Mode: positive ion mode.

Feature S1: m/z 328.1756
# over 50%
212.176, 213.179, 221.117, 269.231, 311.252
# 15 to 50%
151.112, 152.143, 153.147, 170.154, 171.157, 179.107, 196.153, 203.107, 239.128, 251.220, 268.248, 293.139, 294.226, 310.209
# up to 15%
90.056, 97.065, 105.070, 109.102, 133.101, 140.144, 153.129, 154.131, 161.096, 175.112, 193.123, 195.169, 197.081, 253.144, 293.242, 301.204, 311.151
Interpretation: Ion formula probably C16H26NO6+. RT 423 s.

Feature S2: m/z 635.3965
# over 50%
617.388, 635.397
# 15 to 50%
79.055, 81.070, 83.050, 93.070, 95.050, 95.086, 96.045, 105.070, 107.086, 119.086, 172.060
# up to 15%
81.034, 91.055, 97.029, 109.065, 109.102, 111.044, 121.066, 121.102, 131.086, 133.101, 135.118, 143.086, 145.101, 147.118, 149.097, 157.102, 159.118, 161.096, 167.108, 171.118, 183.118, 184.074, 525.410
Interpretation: Mass differences fit H2O to 617.388. By mass alone: 171.118 C13H15+, 167.108 C10H15O2+, 159.118 C12H15+, 157.102 C12H13+, 149.097 C10H13O+, 147.118 C11H15+, 143.086 C11H11+, 135.118 C10H15+, 131.086 C10H11+, 121.102 C9H13+, 121.066 C8H9O+, 119.086 C9H11+, 111.044 C6H7O2+, 109.102 C8H13+, 109.065 C7H9O+, 107.086 C8H11+, 105.070 C8H9+, 97.029 C5H5O2+, 96.045 C5H6NO+, 95.086 C7H11+, 95.050 C6H7O+, 93.070 C7H9+, 91.055 C7H7+, 83.050 C5H7O+, 81.070 C6H9+, 81.034 C5H5O+, 79.055 C6H7+. Candidate ion formulas, none certain: C40H51N4O3+, score 0.12. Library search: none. RT 429 s.

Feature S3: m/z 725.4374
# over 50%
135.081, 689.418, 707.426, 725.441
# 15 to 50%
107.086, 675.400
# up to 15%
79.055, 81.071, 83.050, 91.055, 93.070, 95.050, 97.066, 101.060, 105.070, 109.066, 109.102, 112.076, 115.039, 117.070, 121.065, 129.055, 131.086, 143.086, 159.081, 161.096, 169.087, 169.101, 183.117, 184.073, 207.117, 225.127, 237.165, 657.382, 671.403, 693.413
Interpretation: Mass differences fit CH4O to 693.413, 2 H2O to 689.418. By mass alone: 169.087 C9H13O3+, 143.086 C11H11+, 135.081 C9H11O+, 131.086 C10H11+, 129.055 C6H9O3+, 121.065 C8H9O+, 117.070 C9H9+, 115.039 C5H7O3+, 112.076 C6H10NO+, 109.102 C8H13+, 109.066 C7H9O+, 107.086 C8H11+, 105.070 C8H9+, 101.060 C5H9O2+, 97.066 C6H9O+, 95.050 C6H7O+, 93.070 C7H9+, 91.055 C7H7+, 83.050 C5H7O+, 81.071 C6H9+, 79.055 C6H7+. No confident formula. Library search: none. RT 438 s.

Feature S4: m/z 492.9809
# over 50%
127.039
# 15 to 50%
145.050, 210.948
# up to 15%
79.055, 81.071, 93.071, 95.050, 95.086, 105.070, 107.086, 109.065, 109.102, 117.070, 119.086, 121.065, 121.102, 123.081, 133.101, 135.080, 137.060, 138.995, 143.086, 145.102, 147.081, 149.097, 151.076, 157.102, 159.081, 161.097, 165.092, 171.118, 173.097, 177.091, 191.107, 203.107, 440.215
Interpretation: By mass alone: 171.118 C13H15+, 157.102 C12H13+, 149.097 C10H13O+, 143.086 C11H11+, 127.039 C6H7O3+, 123.081 C8H11O+, 121.102 C9H13+, 121.065 C8H9O+, 119.086 C9H11+, 117.070 C9H9+, 109.102 C8H13+, 109.065 C7H9O+, 107.086 C8H11+, 105.070 C8H9+, 95.086 C7H11+, 95.050 C6H7O+, 93.071 C7H9+, 81.071 C6H9+, 79.055 C6H7+. No confident formula. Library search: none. RT 444 s.

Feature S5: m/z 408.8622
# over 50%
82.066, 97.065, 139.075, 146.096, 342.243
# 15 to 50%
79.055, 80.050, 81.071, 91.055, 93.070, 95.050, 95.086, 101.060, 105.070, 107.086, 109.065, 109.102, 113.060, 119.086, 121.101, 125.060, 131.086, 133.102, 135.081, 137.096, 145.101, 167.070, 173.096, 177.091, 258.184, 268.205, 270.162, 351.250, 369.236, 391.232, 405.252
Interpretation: By mass alone: 135.081 C9H11O+, 131.086 C10H11+, 125.060 C7H9O2+, 121.101 C9H13+, 119.086 C9H11+, 113.060 C6H9O2+, 109.102 C8H13+, 109.065 C7H9O+, 107.086 C8H11+, 105.070 C8H9+, 101.060 C5H9O2+, 97.065 C6H9O+, 95.086 C7H11+, 95.050 C6H7O+, 93.070 C7H9+, 91.055 C7H7+, 82.066 C5H8N+, 81.071 C6H9+, 80.050 C5H6N+, 79.055 C6H7+. No confident formula. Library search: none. RT 480 s.

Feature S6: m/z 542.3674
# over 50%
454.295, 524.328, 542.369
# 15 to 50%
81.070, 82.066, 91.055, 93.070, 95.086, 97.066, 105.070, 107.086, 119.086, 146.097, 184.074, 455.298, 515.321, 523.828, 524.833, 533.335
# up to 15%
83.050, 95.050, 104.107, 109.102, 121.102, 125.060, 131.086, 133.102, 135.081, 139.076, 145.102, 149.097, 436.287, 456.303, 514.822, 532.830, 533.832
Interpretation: By mass alone: 149.097 C10H13O+, 146.097 C10H12N+, 139.076 C8H11O2+, 135.081 C9H11O+, 131.086 C10H11+, 125.060 C7H9O2+, 121.102 C9H13+, 119.086 C9H11+, 109.102 C8H13+, 107.086 C8H11+, 105.070 C8H9+, 104.107 C5H14NO+, 97.066 C6H9O+, 95.086 C7H11+, 95.050 C6H7O+, 93.070 C7H9+, 91.055 C7H7+, 83.050 C5H7O+, 82.066 C5H8N+, 81.070 C6H9+. No confident formula. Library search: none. RT 486 s.

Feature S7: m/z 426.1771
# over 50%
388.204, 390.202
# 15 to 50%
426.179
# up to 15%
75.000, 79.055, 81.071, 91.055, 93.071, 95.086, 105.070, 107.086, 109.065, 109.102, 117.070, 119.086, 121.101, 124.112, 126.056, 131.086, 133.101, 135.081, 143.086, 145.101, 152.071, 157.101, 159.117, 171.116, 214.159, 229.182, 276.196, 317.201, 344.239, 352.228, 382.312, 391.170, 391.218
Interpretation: Mass differences fit HCl to 390.202. By mass alone: 135.081 C9H11O+, 119.086 C9H11+, 93.071 C7H9+, 91.055 C7H7+. No confident formula. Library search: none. RT 492 s.

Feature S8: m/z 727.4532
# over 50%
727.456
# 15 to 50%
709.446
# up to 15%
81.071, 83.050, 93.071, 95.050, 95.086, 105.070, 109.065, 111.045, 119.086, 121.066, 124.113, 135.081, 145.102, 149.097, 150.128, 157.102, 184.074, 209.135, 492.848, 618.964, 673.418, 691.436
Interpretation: Mass differences fit H2O to 709.446, 2 H2O to 691.436. By mass alone: 157.102 C12H13+, 150.128 C10H16N+, 135.081 C9H11O+, 124.113 C8H14N+, 121.066 C8H9O+, 119.086 C9H11+, 111.045 C6H7O2+, 109.065 C7H9O+, 105.070 C8H9+, 95.086 C7H11+, 93.071 C7H9+, 83.050 C5H7O+, 81.071 C6H9+. No confident formula. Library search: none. RT 516 s.

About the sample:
Source given for the study: environmental samples
Mass spectrometer: Q Exactive
Preparation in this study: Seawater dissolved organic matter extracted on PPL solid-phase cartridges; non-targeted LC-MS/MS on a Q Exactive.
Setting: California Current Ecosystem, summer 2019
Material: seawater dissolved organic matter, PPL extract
Extract: PPL solid-phase extraction
Dataset: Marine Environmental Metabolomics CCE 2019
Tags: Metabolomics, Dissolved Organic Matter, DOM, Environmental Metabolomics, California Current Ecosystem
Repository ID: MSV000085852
